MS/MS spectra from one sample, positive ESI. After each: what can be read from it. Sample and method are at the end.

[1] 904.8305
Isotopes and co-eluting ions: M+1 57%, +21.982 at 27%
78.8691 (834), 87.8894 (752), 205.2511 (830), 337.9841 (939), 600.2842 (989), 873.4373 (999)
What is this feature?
Tentative composition C57H110NO6+. Much of the strong signal is not assigned to this ion. Elutes at 0.1 min. Energy setting: 27.5.

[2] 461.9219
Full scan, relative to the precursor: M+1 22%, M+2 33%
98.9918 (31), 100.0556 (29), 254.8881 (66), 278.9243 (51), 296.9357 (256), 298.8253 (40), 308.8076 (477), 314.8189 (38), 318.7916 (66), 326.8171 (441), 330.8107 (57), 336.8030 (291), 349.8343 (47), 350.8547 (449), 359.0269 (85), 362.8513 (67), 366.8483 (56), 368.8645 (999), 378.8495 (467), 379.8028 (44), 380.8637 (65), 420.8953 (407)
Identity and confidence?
Likely inorganic or metal-containing ion. Elutes at 0.2 min. Energy setting: 27.5.

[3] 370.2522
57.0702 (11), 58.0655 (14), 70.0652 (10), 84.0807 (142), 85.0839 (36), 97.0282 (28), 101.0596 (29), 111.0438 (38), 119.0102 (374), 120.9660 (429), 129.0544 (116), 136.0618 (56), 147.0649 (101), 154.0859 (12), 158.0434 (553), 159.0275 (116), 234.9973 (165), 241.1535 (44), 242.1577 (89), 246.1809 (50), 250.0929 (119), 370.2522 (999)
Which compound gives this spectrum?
Tentative composition C18H33N4O4+. The selected precursor is its M+1 isotope peak. The spectrum may be mixed. Elutes at 1.9 min. Energy setting: 27.5.

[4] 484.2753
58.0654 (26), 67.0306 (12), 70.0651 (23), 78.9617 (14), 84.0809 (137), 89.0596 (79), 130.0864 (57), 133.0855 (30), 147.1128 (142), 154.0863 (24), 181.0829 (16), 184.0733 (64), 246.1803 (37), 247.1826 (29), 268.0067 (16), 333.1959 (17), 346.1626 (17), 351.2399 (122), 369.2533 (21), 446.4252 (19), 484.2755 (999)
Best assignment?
Low-mass fragments fit 154.0863 C8H12NO2+, 147.1128 C6H15N2O2+, 130.0864 C6H12NO2+, 89.0596 C4H9O2+, 84.0809 C5H10N+, 70.0651 C4H8N+, 58.0654 C3H8N+. No confident formula. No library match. Elutes at 1.9 min. Energy setting: 27.5.

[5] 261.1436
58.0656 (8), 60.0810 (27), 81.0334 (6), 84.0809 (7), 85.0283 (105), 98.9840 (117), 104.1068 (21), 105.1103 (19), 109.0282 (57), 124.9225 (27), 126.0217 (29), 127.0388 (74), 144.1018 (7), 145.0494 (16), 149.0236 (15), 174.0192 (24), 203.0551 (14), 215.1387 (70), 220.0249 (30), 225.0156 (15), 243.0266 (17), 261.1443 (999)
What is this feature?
Tentative composition C11H21N2O5+. The call may need more than this one scan. Elutes at 1.9 min. Energy setting: 27.5.
Assigned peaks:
58.0656 C3H8N+
60.0810 C3H10N+
81.0334 C5H5O+
84.0809 C5H10N+
85.0283 C4H5O2+
104.1068 C5H14NO+
109.0282 C6H5O2+
127.0388 C6H7O3+
144.1018 C7H14NO2+
145.0494 C6H9O4+
215.1387 C10H19N2O3+
261.1443 precursor
Possible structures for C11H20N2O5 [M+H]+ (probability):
gamma-Glutamylleucine, CC(C)CC(NC(=O)CCC(N)C(=O)O)C(=O)O (26%)
gamma-Glu-Ile, CCC(C)C(NC(=O)CCC(N)C(=O)O)C(=O)O (4%)
something else (70%)

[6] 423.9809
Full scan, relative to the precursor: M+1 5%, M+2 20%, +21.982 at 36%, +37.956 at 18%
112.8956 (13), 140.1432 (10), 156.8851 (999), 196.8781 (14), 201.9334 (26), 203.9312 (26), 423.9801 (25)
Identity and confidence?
Likely inorganic or metal-containing ion. Elutes at 1.9 min. Energy setting: 27.5.

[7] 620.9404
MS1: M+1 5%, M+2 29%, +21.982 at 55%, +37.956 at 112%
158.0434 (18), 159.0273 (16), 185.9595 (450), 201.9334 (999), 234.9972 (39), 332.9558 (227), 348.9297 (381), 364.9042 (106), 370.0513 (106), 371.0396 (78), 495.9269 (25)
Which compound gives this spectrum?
Likely inorganic or metal-containing ion. Elutes at 2.0 min. Energy setting: 27.5.

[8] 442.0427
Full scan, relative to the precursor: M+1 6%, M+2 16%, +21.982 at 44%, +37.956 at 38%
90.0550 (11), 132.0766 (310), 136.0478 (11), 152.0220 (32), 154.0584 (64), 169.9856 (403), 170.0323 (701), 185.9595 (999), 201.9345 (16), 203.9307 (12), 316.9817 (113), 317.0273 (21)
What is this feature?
No confident formula. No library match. Elutes at 2.0 min. Energy setting: 27.5.

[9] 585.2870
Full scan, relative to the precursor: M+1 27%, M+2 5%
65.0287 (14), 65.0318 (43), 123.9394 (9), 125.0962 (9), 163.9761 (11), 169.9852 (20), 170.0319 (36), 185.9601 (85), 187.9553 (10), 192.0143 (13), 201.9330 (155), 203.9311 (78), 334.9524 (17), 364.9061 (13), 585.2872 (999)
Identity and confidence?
Composition C24H50KO13+; not identified further. This ion alone may not settle the call. Elutes at 2.1 min. Energy setting: 27.5.

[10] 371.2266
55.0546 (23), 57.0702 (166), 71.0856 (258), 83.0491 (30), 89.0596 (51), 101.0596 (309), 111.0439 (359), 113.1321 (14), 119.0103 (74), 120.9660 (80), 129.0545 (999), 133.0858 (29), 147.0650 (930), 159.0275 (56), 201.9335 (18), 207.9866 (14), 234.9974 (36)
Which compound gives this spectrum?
Tentative composition C16H35O9+. This ion alone may not settle the call. The spectrum may be mixed. Elutes at 2.1 min. Energy setting: 27.5.
Assigned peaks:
57.0702 C4H9+
71.0856 C5H11+
89.0596 C4H9O2+
101.0596 C5H9O2+
111.0439 C6H7O2+
129.0545 C6H9O3+
147.0650 C6H11O4+

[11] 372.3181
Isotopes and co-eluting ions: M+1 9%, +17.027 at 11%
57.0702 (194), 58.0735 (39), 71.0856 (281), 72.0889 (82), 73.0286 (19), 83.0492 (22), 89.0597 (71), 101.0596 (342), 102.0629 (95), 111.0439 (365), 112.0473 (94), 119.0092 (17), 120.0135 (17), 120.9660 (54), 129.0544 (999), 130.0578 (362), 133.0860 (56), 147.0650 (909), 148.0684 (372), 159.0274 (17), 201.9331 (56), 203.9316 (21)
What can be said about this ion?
Likely Di(2-ethylhexyl) adipate, CCCCC(CC)COC(=O)CCCCC(=O)OCC(CC)CCCC (C22H42O4, [M+H]+). Likely class: Fatty Acyls. The selected precursor is its M+1 isotope peak. Elutes at 2.1 min. Energy setting: 27.5.

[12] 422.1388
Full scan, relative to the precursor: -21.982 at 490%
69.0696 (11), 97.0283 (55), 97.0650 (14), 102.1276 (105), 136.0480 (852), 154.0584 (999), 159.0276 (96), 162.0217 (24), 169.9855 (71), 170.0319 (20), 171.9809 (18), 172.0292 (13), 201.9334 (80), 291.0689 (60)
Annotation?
Low-mass fragments fit 102.1276 C6H16N+, 97.0283 C5H5O2+. No confident formula. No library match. Elutes at 2.2 min. Energy setting: 27.5.

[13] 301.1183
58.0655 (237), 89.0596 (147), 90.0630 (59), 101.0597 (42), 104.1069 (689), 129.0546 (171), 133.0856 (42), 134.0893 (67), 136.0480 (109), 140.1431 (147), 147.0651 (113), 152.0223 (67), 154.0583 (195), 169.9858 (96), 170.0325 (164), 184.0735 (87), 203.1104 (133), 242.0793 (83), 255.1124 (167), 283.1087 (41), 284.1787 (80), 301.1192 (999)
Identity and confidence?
Low-mass fragments fit 147.0651 C6H11O4+, 133.0856 C6H13O3+, 129.0546 C6H9O3+, 104.1069 C5H14NO+, 101.0597 C5H9O2+, 89.0596 C4H9O2+, 58.0655 C3H8N+. No confident formula. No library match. The spectrum may be mixed. Elutes at 2.2 min. Energy setting: 27.5.

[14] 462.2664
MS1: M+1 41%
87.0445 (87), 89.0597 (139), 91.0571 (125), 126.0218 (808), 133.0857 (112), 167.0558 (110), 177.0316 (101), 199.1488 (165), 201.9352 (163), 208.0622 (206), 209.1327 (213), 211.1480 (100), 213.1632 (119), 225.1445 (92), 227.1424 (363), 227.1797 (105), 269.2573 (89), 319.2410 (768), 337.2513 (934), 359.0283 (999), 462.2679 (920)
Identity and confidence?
Composition C26H40NO4S+; not identified further. This scan alone may not settle the call. Elutes at 2.2 min. Energy setting: 27.5.
Assigned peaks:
87.0445 C4H7O2+
91.0571 C4H11S+
126.0218 C2H8NO3S+
199.1488 C15H19+
209.1327 C16H17+
211.1480 C16H19+
213.1632 C16H21+
227.1424 C16H19O+
227.1797 C17H23+
319.2410 C24H31+
337.2513 C24H33O+
462.2679 precursor

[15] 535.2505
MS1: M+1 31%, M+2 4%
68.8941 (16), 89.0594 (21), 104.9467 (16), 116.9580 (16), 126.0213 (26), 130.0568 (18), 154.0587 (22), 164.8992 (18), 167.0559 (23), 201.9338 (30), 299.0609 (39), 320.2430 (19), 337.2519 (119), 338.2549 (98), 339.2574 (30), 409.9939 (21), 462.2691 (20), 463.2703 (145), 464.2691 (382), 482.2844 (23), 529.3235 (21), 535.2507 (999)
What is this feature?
Tentative composition C23H44KO11+. This ion alone may not settle the call. Elutes at 2.2 min. Energy setting: 27.5.

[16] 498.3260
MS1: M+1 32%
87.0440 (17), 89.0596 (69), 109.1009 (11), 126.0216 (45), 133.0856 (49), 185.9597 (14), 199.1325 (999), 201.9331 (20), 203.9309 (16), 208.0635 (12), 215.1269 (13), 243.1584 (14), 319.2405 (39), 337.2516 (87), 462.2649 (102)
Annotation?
C23H48NO10+; most likely C23H44O10 as [M+NH4]+. No structure assigned. Elutes at 2.3 min. Energy setting: 27.5.
Assigned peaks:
89.0596 C4H9O2+
133.0856 C6H13O3+
199.1325 C11H19O3+

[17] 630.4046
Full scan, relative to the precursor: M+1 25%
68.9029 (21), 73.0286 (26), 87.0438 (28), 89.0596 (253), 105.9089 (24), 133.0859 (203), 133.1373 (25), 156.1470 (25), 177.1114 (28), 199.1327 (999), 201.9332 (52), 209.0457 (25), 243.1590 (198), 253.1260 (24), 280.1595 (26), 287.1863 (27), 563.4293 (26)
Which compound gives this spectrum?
Tentative composition C29H60NO13+. Elutes at 2.3 min. Energy setting: 27.5.
Assigned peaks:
89.0596 C4H9O2+
133.0859 C6H13O3+
199.1327 C11H19O3+
243.1590 C13H23O4+

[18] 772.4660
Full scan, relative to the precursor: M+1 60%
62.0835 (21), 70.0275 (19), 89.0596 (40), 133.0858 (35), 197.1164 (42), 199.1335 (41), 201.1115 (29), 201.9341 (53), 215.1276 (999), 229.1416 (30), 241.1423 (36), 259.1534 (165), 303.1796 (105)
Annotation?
Tentative composition C36H70NO16+. Elutes at 2.4 min. Energy setting: 27.5.
Assigned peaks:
89.0596 C4H9O2+
197.1164 C11H17O3+
199.1335 C11H19O3+
215.1276 C11H19O4+
259.1534 C13H23O5+
303.1796 C15H27O6+
Possible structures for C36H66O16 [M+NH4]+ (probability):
O=C(O)CCCCCCCC(=O)OCCOCCOCCOCCOCCOCCOCCOCCOCCOC(=O)CCCCCCCC(=O)O (in silico) (15%)
something else (85%)

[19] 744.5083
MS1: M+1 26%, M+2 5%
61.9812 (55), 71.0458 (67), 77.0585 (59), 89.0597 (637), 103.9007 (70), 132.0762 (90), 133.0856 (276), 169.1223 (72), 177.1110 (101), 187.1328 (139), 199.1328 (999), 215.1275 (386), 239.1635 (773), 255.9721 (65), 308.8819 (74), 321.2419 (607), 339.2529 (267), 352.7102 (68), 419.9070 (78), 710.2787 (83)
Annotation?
Tentative composition C36H74NO14+. The call may need more than this one scan. Elutes at 2.4 min. Energy setting: 27.5.
Assigned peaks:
89.0597 C4H9O2+
133.0856 C6H13O3+
169.1223 C10H17O2+
177.1110 C8H17O4+
187.1328 C10H19O3+
199.1328 C11H19O3+
215.1275 C11H19O4+
239.1635 C14H23O3+
321.2419 C20H33O3+
339.2529 C20H35O4+
Possible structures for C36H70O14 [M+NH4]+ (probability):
CCCCCCCC(=O)OCCOCCOCCOCCOCCOCCOCCOCCOCCOCCOCCOC(=O)CCCCC (14%)
CCCCCC(=O)OCCOCCOCCOCCOCCOCCOCCOCCOCCOCCOCCOC(=O)C(CC)CCCC (11%)
something else (75%)

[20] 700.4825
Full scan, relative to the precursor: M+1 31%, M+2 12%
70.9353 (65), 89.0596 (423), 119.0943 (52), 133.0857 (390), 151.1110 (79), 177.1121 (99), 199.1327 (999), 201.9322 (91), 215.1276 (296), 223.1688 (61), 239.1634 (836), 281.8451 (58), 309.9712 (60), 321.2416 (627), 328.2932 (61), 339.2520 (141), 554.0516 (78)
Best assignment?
Tentative composition C34H70NO13+. The call may need more than this one scan. Elutes at 2.4 min. Energy setting: 27.5.
Assigned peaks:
89.0596 C4H9O2+
133.0857 C6H13O3+
151.1110 C10H15O+
177.1121 C8H17O4+
199.1327 C11H19O3+
215.1276 C11H19O4+
223.1688 C14H23O2+
239.1634 C14H23O3+
321.2416 C20H33O3+
339.2520 C20H35O4+
Possible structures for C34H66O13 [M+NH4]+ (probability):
CCCCCCCC(=O)OCCOCCOCCOCCOCCOCCOCCOCCOCCOCCOC(=O)CCCCC (18%)
CCCCCC(=O)OCCOCCOCCOCCOCCOCCOCCOCCOCCOCCOC(=O)C(CC)CCCC (11%)
something else (71%)

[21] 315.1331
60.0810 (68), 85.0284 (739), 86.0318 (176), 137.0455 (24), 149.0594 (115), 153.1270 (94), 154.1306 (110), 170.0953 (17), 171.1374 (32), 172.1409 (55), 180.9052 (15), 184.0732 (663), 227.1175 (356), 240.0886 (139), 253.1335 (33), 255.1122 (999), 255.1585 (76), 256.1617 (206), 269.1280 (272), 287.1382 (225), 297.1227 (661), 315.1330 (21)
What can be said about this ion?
Losses from the precursor: H2O to 297.1227, C2H4O2 to 255.1122. Ranked ion formulas (unconfirmed): C17H19N2O4+, score 0.97. If right, neutral C17H18N2O4, [M+H]+. Under C17H19N2O4+: fragments: 297.1227 C17H17N2O3+, 287.1382 C16H19N2O3+, 269.1280 C16H17N2O2+, 255.1122 C15H15N2O2+, 227.1175 C14H15N2O+, 149.0594 C9H9O2+, 85.0284 C4H5O2+, 60.0810 C3H10N+. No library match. The spectrum may be mixed. Elutes at 2.6 min. Energy setting: 27.5.

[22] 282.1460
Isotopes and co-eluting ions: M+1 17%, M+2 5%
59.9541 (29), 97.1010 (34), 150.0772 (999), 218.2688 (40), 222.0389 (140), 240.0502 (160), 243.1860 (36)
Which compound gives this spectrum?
Low-mass fragments fit 150.0772 C6H8N5+. Ranked ion formulas (unconfirmed): C14H16N7+, score 0.42. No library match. Elutes at 2.6 min. Energy setting: 27.5.

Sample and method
Mass spectrometer: Thermo Q Exactive Orbitrap
Run type: pooled QC
Method: positive mode
Sample metadata: genotype: WT; treatment: High Fat Diet; sample source: Heart; chromatography: Reversed phase; Imtakt Cadenza CD-C18 (150 x 2.1mm, 3um)
Project: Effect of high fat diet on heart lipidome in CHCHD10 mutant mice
